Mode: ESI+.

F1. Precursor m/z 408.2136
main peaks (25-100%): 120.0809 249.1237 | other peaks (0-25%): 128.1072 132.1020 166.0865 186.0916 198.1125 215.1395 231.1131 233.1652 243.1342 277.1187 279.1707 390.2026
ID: [M+H]+ of C20H29N3O6; a weak lead is Glu-Leu-Phe, CC(C)CC(NC(=O)C(N)CCC(=O)O)C(=O)NC(Cc1ccccc1)C(=O)O or something close to it. (p = 0.51). tR 188 s.
Fragment ions: 128.1072: C7H14NO+ | 132.1020: C6H14NO2+ | 166.0865: C9H12NO2+ | 186.0916: C12H12NO+ | 198.1125: C10H16NO3+ | 215.1395: C10H19N2O3+ | 231.1131: C13H15N2O2+ | 233.1652: C14H21N2O+ | 243.1342: C11H19N2O4+ | 249.1237: C13H17N2O3+ | 277.1187: C14H17N2O4+ | 279.1707: C15H23N2O3+ | 390.2026: C20H28N3O5+ loss of H2O

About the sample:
Sample origin: Mycobacterium sp. YR708
MS platform: Q Exactive
Strain: Mycobacterium sp. YR708
Method: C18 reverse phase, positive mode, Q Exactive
Extract: methanol-water (1:1)
Medium: R2A
Material: culture supernatant
Study: Populus trees 153 microbial isolates
